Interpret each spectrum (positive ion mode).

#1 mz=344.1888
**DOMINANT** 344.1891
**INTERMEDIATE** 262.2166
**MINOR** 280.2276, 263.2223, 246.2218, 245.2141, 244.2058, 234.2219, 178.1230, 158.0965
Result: Tentative formulas, best first: C17H30NO4S+ 0.80. Top candidate: [M+H]+ of C17H29NO4S. Assuming C17H30NO4S+: fragments: 280.2276 C17H30NO2+, 262.2166 C17H28NO+, 246.2218 C17H28N+, 158.0965 C11H12N+. Retention time: 239 s.

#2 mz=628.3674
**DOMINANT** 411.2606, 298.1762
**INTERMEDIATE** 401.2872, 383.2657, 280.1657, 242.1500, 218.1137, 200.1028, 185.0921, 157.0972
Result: By mass alone: 157.0972 C7H13N2O2+. Retention time: 158 s.

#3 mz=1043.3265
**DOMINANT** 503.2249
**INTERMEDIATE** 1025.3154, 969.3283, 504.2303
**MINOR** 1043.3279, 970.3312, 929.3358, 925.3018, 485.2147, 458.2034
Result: Precursor loses H2O to 1025.3154, C2H2O3 to 969.3283. Retention time: 62 s.

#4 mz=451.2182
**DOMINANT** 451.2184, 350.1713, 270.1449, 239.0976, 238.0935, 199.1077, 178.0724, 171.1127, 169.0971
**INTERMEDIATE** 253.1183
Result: Ion C21H31N4O7+, likely [M+H]+ of C21H30N4O7; structure open. Class: Polypeptides. Retention time: 75 s.
Possible structures for C21H30N4O7 [M+H]+ (probability): CC(NC(=O)C1CCCN1C(=O)C(N)C(C)O)C(=O)NC(Cc1ccc(O)cc1)C(=O)O (in silico) 16%; other 84%
Fragment ions: 169.0971: C8H13N2O2+; 171.1127: C8H15N2O2+; 199.1077: C9H15N2O3+; 253.1183: C12H17N2O4+ (loss of C9H14N2O3); 270.1449: C12H20N3O4+ (loss of C9H11NO3); 350.1713: C17H24N3O5+ (loss of C4H7NO2); 451.2184: C21H31N4O7+ precursor

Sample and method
Sample origin: Pseudomonas sp. OV221
MS platform: Q Exactive
This injection: material: culture supernatant; strain: Pseudomonas sp. OV221; method: C18 reverse phase, positive mode, Q Exactive; extract: methanol-water (1:1); medium: R2A
Study: Populus trees 153 microbial isolates
Keywords: Populus tree, Plant-microbiome
Accession: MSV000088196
